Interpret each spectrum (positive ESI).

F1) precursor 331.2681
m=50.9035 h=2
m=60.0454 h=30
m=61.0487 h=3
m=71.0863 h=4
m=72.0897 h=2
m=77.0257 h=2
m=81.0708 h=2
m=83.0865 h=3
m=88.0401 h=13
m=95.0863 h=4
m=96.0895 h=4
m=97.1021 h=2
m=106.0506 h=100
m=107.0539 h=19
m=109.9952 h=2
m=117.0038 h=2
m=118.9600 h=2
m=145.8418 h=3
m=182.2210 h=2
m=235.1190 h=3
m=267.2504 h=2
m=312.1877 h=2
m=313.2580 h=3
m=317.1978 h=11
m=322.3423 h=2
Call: C18H36NO4+; most likely C18H35NO4 as [M+H]+. No structure assigned. Likely class: Carboxylic acids and derivatives. The selected precursor is its M+1 isotope peak. (p = 0.93). Retention time: 16.3 min.

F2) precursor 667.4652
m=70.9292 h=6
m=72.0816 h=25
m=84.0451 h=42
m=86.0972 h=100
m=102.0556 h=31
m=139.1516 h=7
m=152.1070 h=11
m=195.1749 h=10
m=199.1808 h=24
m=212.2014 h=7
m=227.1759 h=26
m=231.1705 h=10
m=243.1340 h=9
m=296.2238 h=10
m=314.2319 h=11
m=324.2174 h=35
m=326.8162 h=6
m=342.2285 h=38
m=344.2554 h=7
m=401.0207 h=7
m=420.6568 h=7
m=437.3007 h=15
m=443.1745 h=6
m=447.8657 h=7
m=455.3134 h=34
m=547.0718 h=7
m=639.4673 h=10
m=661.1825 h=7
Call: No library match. Tentative formulas, best first: C35H63N4O8+ (score 0.18, explains 75%). Low-mass fragments fit 102.0556 C4H8NO2+, 86.0972 C5H12N+, 84.0451 C4H6NO+. Often a marker: 86.0972 (leucine or isoleucine immonium), 84.0451 (glutamate or glutamine fragment); isomers are possible. Retention time: 16.4 min.

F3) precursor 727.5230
m=84.0452 h=15 (C4H6NO+)
m=86.0972 h=100 (C5H12N+)
m=102.0556 h=42 (C4H8NO2+)
m=118.0660 h=3
m=199.1811 h=40 (C11H23N2O+)
m=227.1761 h=34 (C12H23N2O2+)
m=240.2331 h=21 (C15H30NO+)
m=245.1871 h=7 (C12H25N2O3+)
m=301.8993 h=3
m=341.1725 h=3
m=342.2654 h=6 (C19H36NO4+)
m=353.6740 h=3
m=358.2721 h=6 (C18H36N3O4+)
m=370.2592 h=42
m=453.9103 h=4
m=483.3448 h=28 (C26H47N2O6+)
m=507.5569 h=4
m=562.1069 h=3
m=571.1457 h=4
Call: [M+H]+ of C38H70N4O9; a weak lead is Gageopeptide D, CCC(C)CC(C)CCCCCC(O)CC(=O)NC(CC(C)C)C(=O)NC(CCC(=O)O)C(=O)NC(CC(C)C)C(=O)NC(CC(C)C)C(=O)O or something close to it. Likely class: Carboxylic acids and derivatives. (p = 0.52). Retention time: 16.9 min.

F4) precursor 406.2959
m=74.0298 h=5
m=136.0762 h=100 (C8H10NO+)
m=165.0550 h=68 (C9H9O3+)
m=182.0817 h=82 (C9H12NO3+)
m=221.9714 h=6
m=250.8953 h=6
m=283.7758 h=6
m=339.3634 h=7
m=363.7258 h=7
Call: [M+H]+ of C24H39NO4; probably Tyr-C15:0, CCCCCCCCCCCCCCC(=O)NC(Cc1ccc(O)cc1)C(=O)O or a near isomer. Likely class: Carboxylic acids and derivatives. (p = 0.77). Retention time: 16.3 min.
Chance of each structure for C24H39NO4 [M+H]+: 0.77 Tyr-C15:0, CCCCCCCCCCCCCCC(=O)NC(Cc1ccc(O)cc1)C(=O)O; 0.23 other

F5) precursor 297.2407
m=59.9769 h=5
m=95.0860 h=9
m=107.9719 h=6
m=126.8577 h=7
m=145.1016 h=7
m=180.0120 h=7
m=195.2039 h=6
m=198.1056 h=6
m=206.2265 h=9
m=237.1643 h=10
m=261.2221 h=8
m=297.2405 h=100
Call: The ion is C16H34NaO3+. Another ion of the same compound would help confirm this. Retention time: 16.4 min.

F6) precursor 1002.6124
m=113.8761 h=2
m=158.9294 h=2
m=163.9072 h=2
m=191.9646 h=1
m=267.1699 h=2
m=286.8707 h=1
m=320.2321 h=6 (C16H31N3NaO2+)
m=325.0375 h=2
m=391.2694 h=11
m=463.2538 h=3
m=481.2644 h=3
m=571.9689 h=2
m=594.3502 h=3
m=615.4115 h=3
m=686.4504 h=8
m=707.4331 h=10
m=758.4369 h=3 (C39H60N5O10+)
m=776.4497 h=3
m=834.8424 h=2
m=889.5329 h=3
m=1002.6122 h=100 (C49H85N7NaO13+ (precursor))
Call: [M+Na]+ of C49H85N7O13; a weak lead is CC(C)CCCCCCC1CC(=O)NC(CCC(=O)O)C(=O)NC(CC(C)C)C(=O)NC(CC(C)C)C(=O)NC(C(C)C)C(=O)NC(CC(=O)O)C(=O)NC(CC(C)C)C(=O)NC(C(C)C)C(=O)O1 or something close to it. Likely class: Peptidomimetics. (p = 0.53). Retention time: 16.7 min.

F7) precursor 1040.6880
m=72.0816 h=7 (C4H10N+)
m=84.0451 h=12 (C4H6NO+)
m=86.0972 h=80 (C5H12N+)
m=102.0555 h=20 (C4H8NO2+)
m=146.1180 h=8 (C7H16NO2+)
m=185.1656 h=8 (C10H21N2O+)
m=199.1811 h=25 (C11H23N2O+)
m=201.1240 h=9 (C9H17N2O3+)
m=212.2014 h=18 (C13H26NO+)
m=213.1602 h=4
m=227.1761 h=29 (C12H23N2O2+)
m=229.1193 h=9 (C10H17N2O4+)
m=259.2022 h=5 (C13H27N2O3+)
m=314.2334 h=18 (C17H32NO4+)
m=324.2176 h=8 (C18H30NO4+)
m=326.2441 h=6
m=328.1878 h=16 (C15H26N3O5+)
m=342.2054 h=5 (C17H24N7O+)
m=342.2282 h=100 (C18H32NO5+)
m=395.2669 h=4 (C20H35N4O4+)
m=437.3025 h=4 (C24H41N2O5+)
m=441.2718 h=37
m=455.3131 h=65 (C24H43N2O6+)
m=554.3553 h=7
m=568.3975 h=53
m=586.3826 h=4
m=667.4652 h=17
m=699.4669 h=33
Call: [M+H]+ of C52H93N7O14; a weak lead is Gageostatin A, CCC(C)CCCCCCCC(O)CC(=O)NC(CCC(=O)O)C(=O)NC(CC(C)C)C(=O)NC(CC(C)C)C(=O)NC(C(=O)NC(CC(=O)O)C(=O)NC(CC(C)C)C(=O)NC(CC(C)C)C(=O)O)C(C)C or something close to it. (p = 0.52). Retention time: 17.0 min.

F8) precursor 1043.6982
m=84.0451 h=10 (C4H6NO+)
m=86.0972 h=66 (C5H12N+)
m=102.0556 h=20 (C4H8NO2+)
m=185.1654 h=6 (C10H21N2O+)
m=199.1812 h=25 (C11H23N2O+)
m=201.1238 h=13 (C9H17N2O3+)
m=212.2013 h=17 (C13H26NO+)
m=215.1028 h=3
m=227.1761 h=24 (C12H23N2O2+)
m=229.1187 h=5 (C10H17N2O4+)
m=245.1868 h=7 (C12H25N2O3+)
m=314.2336 h=16 (C17H32NO4+)
m=324.2179 h=5 (C18H30NO4+)
m=326.2448 h=6 (C17H32N3O3+)
m=328.1874 h=14 (C15H26N3O5+)
m=328.2086 h=3
m=328.2123 h=3
m=342.2049 h=6 (C17H24N7O+)
m=342.2283 h=100 (C18H32NO5+)
m=395.2670 h=2
m=441.2714 h=25
m=455.3131 h=56 (C24H43N2O6+)
m=459.2827 h=5
m=568.3972 h=38
m=572.3669 h=6
m=667.4679 h=21
m=685.4514 h=54
m=895.5750 h=4 (C40H79N8O14+ (C11H16 lost))
Call: C51H95N8O14+; most likely C51H91N7O14 as [M+NH4]+. No structure assigned. (p = 0.85). Retention time: 16.8 min.
Chance of each structure for C51H91N7O14 [M+NH4]+: 0.48 CC(C)CCCCCCCC(O)CC(=O)NC(CCC(=O)O)C(=O)NC(CC(C)C)C(=O)NC(CC(C)C)C(=O)NC(C(=O)NC(CC(=O)O)C(=O)NC(CC(C)C)C(=O)NC(CC(C)C)C(=O)O)C(C)C; 0.52 other

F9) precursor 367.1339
m=73.9320 h=3
m=137.0732 h=3
m=171.1167 h=4
m=178.9900 h=4
m=185.1328 h=4
m=197.0604 h=100 (C13H9O2+ (C12H10O lost))
m=211.1481 h=7
m=225.1644 h=4
m=246.0932 h=3
m=253.1598 h=5
m=288.2007 h=3
m=296.3522 h=4
m=367.1335 h=48 (C25H19O3+ (precursor))
Call: Tentatively bis(4-phenoxyphenyl)methanone, O=C(c1ccc(Oc2ccccc2)cc1)c1ccc(Oc2ccccc2)cc1 (C25H18O3, [M+H]+). (p = 0.61). Retention time: 16.4 min.
Chance of each structure for C25H18O3 [M+H]+: 0.61 bis(4-phenoxyphenyl)methanone, O=C(c1ccc(Oc2ccccc2)cc1)c1ccc(Oc2ccccc2)cc1; 0.39 other

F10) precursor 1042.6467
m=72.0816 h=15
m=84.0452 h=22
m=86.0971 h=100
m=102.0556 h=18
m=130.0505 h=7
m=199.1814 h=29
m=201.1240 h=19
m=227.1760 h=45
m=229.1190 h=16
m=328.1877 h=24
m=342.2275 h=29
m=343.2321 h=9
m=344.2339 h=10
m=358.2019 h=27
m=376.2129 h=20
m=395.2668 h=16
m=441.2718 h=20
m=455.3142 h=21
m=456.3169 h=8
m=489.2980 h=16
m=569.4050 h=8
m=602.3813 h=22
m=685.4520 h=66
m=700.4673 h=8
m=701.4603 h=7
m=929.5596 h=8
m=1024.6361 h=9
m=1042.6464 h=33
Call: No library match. No formula scored well. Low-mass fragments fit 130.0505 C5H8NO3+, 102.0556 C4H8NO2+, 86.0971 C5H12N+, 84.0452 C4H6NO+. Often a marker: 86.0971 (leucine or isoleucine immonium), 84.0452 (glutamate or glutamine fragment); isomers are possible. Retention time: 17.0 min.

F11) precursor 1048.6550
m=267.1693 h=1
m=320.2316 h=4 (C16H31N3NaO2+)
m=365.2536 h=2 (C17H34N4NaO3+)
m=366.2380 h=1
m=375.2727 h=1
m=391.2690 h=12
m=463.2539 h=8
m=481.2646 h=8
m=491.2853 h=1
m=562.3256 h=1
m=562.3850 h=1
m=594.3482 h=10
m=634.3087 h=1
m=652.3190 h=1
m=661.4536 h=4
m=688.4648 h=1
m=689.4498 h=1
m=707.4326 h=18
m=718.4769 h=1
m=721.4489 h=3
m=732.4897 h=8
m=732.5483 h=1
m=790.4576 h=4
m=804.4745 h=15
m=822.4848 h=6
m=935.5695 h=12 (C45H80N6NaO13+ (C6H11NO lost))
m=1030.6436 h=2 (C51H89N7NaO13+ (H2O lost))
m=1048.6533 h=100 (C51H91N7NaO14+ (precursor))
Call: [M+Na]+ of C51H91N7O14; a weak lead is CC(C)CCCCCCCC(O)CC(=O)NC(CCC(=O)O)C(=O)NC(CC(C)C)C(=O)NC(CC(C)C)C(=O)NC(C(=O)NC(CC(=O)O)C(=O)NC(CC(C)C)C(=O)NC(CC(C)C)C(=O)O)C(C)C or something close to it. (p = 0.54). Retention time: 16.8 min.
Chance of each structure for C51H91N7O14 [M+Na]+: 0.54 CC(C)CCCCCCCC(O)CC(=O)NC(CCC(=O)O)C(=O)NC(CC(C)C)C(=O)NC(CC(C)C)C(=O)NC(C(=O)NC(CC(=O)O)C(=O)NC(CC(C)C)C(=O)NC(CC(C)C)C(=O)O)C(C)C; 0.46 other

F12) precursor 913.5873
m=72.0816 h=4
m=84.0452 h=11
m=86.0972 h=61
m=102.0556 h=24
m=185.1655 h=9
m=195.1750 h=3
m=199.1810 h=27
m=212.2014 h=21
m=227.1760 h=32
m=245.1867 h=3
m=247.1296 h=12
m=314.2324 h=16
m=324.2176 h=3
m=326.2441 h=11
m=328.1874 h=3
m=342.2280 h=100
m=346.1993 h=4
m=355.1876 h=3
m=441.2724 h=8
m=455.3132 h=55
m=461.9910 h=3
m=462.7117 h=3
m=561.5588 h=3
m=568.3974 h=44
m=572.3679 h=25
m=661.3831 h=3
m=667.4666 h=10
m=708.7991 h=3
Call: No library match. No formula scored well. Low-mass fragments fit 102.0556 C4H8NO2+, 86.0972 C5H12N+, 84.0452 C4H6NO+. Often a marker: 86.0972 (leucine or isoleucine immonium); isomers are possible. Retention time: 16.4 min.

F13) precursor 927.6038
m=72.0815 h=8 (C4H10N+)
m=72.1007 h=6
m=76.9937 h=5
m=84.0451 h=11 (C4H6NO+)
m=86.0972 h=59 (C5H12N+)
m=102.0555 h=31 (C4H8NO2+)
m=148.8972 h=7
m=157.9255 h=6
m=161.8348 h=6
m=199.1811 h=24 (C11H23N2O+)
m=209.1904 h=9 (C14H25O+)
m=226.2170 h=31 (C14H28NO+)
m=227.1761 h=49 (C12H23N2O2+)
m=246.0867 h=7
m=247.1291 h=10 (C10H19N2O5+)
m=276.7392 h=7
m=328.2486 h=25 (C18H34NO4+)
m=356.2443 h=100 (C19H34NO5+)
m=441.2702 h=9 (C20H41O10+)
m=469.3281 h=64 (C25H45N2O6+)
m=572.3674 h=23
m=582.4147 h=50
m=737.0432 h=7
m=793.7017 h=7
m=800.9402 h=7
Call: C46H83N6O13+; most likely C46H82N6O13 as [M+H]+. No structure assigned. (p = 0.82). Retention time: 16.8 min.

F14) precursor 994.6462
m=72.0816 h=11 (C4H10N+)
m=84.0452 h=21 (C4H6NO+)
m=86.0972 h=100 (C5H12N+)
m=102.0555 h=10 (C4H8NO2+)
m=130.0503 h=5 (C5H8NO3+)
m=181.1596 h=4
m=198.1857 h=5 (C12H24NO+)
m=199.1810 h=30 (C11H23N2O+)
m=201.1239 h=18 (C9H17N2O3+)
m=227.1762 h=32 (C12H23N2O2+)
m=229.1191 h=16 (C10H17N2O4+)
m=245.1866 h=4 (C12H25N2O3+)
m=255.1712 h=4
m=310.2018 h=23 (C17H28NO4+)
m=328.1887 h=17
m=328.2119 h=22 (C15H28N4O4+•)
m=342.2034 h=10 (C16H28N3O5+)
m=395.2672 h=4 (C20H35N4O4+)
m=423.2612 h=4
m=423.2864 h=12 (C23H39N2O5+)
m=441.2713 h=22
m=441.2984 h=16
m=459.2816 h=4
m=554.3813 h=14 (C29H52N3O7+)
m=653.4482 h=4
m=685.4514 h=41
m=863.5534 h=4
m=994.6449 h=23 (C50H88N7O13+ (precursor))
Call: C50H88N7O13+; most likely C50H87N7O13 as [M+H]+. No structure assigned. Likely class: Peptidomimetics. (p = 0.93). Retention time: 17.0 min.
Chance of each structure for C50H87N7O13 [M+H]+: 0.23 CCCCCCCCCC1CC(=O)NC(CCC(=O)O)C(=O)NC(CC(C)C)C(=O)NC(CC(C)C)C(=O)NC(C(C)C)C(=O)NC(CC(=O)O)C(=O)NC(CC(C)C)C(=O)NC(CC(C)C)C(=O)O1; 0.20 Lipopeptide NO, CC(C)CCCCCCC1CC(=O)NC(CCC(=O)O)C(=O)NC(CC(C)C)C(=O)NC(CC(C)C)C(=O)NC(C(C)C)C(=O)NC(CC(=O)O)C(=O)NC(CC(C)C)C(=O)NC(CC(C)C)C(=O)O1; 0.57 other

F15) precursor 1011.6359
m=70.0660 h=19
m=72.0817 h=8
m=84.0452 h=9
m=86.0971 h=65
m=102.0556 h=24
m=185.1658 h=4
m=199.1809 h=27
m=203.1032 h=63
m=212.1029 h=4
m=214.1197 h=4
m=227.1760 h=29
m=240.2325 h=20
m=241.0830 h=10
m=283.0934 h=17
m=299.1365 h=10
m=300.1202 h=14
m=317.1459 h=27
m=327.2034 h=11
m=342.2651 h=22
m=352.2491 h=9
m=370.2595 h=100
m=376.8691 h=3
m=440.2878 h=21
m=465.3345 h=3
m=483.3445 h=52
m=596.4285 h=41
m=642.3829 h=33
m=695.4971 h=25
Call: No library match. No formula scored well. Low-mass fragments fit 102.0556 C4H8NO2+, 86.0971 C5H12N+. Often a marker: 86.0971 (leucine or isoleucine immonium); isomers are possible. Retention time: 16.5 min.

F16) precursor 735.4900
m=69.0265 h=2
m=80.9705 h=3
m=81.9585 h=2
m=142.9946 h=3
m=152.0323 h=3 (C5H7NNaO3+)
m=267.1690 h=25 (C12H24N2NaO3+)
m=276.7763 h=3
m=286.6926 h=3
m=366.2371 h=61 (C17H33N3NaO4+)
m=410.2517 h=12
m=477.3330 h=3
m=489.7800 h=3
m=507.4279 h=3
m=515.4200 h=3
m=523.3373 h=18
m=636.4212 h=31 (C32H59N3NaO8+ (C5H9NO lost))
m=735.4893 h=100 (C37H68N4NaO9+ (precursor))
Call: C37H68N4NaO9+; most likely C37H68N4O9 as [M+Na]+. No structure assigned. (p = 0.77). Retention time: 16.8 min.

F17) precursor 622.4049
m=81.9032 h=4
m=91.0275 h=4 (C3H4N2Na+)
m=182.8726 h=5
m=267.1685 h=8 (C12H24N2NaO3+)
m=378.2264 h=8 (C19H33NNaO5+)
m=396.2364 h=29
m=509.3209 h=25 (C25H46N2NaO7+ (C6H11NO lost))
m=622.4059 h=100 (C31H57N3NaO8+ (precursor))
Call: C31H57N3NaO8+; most likely C31H57N3O8 as [M+Na]+. No structure assigned. Another ion of the same compound would help confirm this. (p = 0.87). Retention time: 16.4 min.

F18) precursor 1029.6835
m=86.0971 h=92 (C5H12N+)
m=104.0752 h=6
m=111.9818 h=8
m=157.1486 h=6
m=160.0594 h=7
m=199.1810 h=24 (C11H23N2O+)
m=201.1245 h=9 (C9H17N2O3+)
m=223.8889 h=6
m=227.1761 h=36 (C12H23N2O2+)
m=229.1188 h=7 (C10H17N2O4+)
m=300.2171 h=23
m=303.0902 h=7
m=328.1887 h=9
m=328.2124 h=100 (C17H30NO5+)
m=339.9152 h=7
m=395.2658 h=9
m=441.2741 h=43 (C22H33N8O2+)
m=441.2973 h=50 (C23H41N2O6+)
m=453.1304 h=6
m=554.3813 h=34
m=555.1887 h=7
m=594.5076 h=7
m=625.3676 h=7
m=653.4502 h=13
m=685.4523 h=52
m=685.9648 h=6
m=741.5306 h=8
m=1021.2173 h=7
Call: Ion formula probably C50H93N8O14+. Another ion of the same compound would help confirm this. (p = 0.84). Retention time: 16.7 min.

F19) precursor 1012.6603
m=72.0816 h=9 (C4H10N+)
m=84.0452 h=12 (C4H6NO+)
m=86.0971 h=94 (C5H12N+)
m=102.0555 h=19 (C4H8NO2+)
m=181.1600 h=3
m=185.1652 h=8 (C10H21N2O+)
m=198.1860 h=18 (C12H24NO+)
m=199.1810 h=28 (C11H23N2O+)
m=201.1239 h=17 (C9H17N2O3+)
m=203.1031 h=3
m=227.1760 h=30 (C12H23N2O2+)
m=229.1191 h=4
m=300.2179 h=24 (C16H30NO4+)
m=310.2016 h=8 (C17H28NO4+)
m=326.2447 h=3
m=328.1881 h=12 (C15H26N3O5+)
m=328.2125 h=100 (C17H30NO5+)
m=342.2035 h=3
m=360.2133 h=3
m=370.2599 h=9 (C20H36NO5+)
m=441.2712 h=21
m=441.2971 h=39 (C23H41N2O6+)
m=459.2822 h=3
m=483.3420 h=3
m=554.3830 h=28
m=653.4481 h=8
m=685.4528 h=26
m=856.5396 h=3
Call: C50H90N7O14+; most likely C50H89N7O14 as [M+H]+. No structure assigned. (p = 0.89). Retention time: 16.6 min.
Chance of each structure for C50H89N7O14 [M+H]+: 0.19 CCCCCCCCCC(O)CC(=O)NC(CCC(=O)O)C(=O)NC(CC(C)C)C(=O)NC(CC(C)C)C(=O)NC(C(=O)NC(CC(=O)O)C(=O)NC(CC(C)C)C(=O)NC(CC(C)C)C(=O)O)C(C)C (in silico); 0.81 other

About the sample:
Organism: Bacillus amyloliquefaciens
Acquired on: Q Exactive
Preparation in this study: Strains cultured, extracted and analyzed by LC-MS/MS on a Q Exactive.
Run details: strain: GZYCT-4
Study: Tiny Earth JGI strains Batch 1
MassIVE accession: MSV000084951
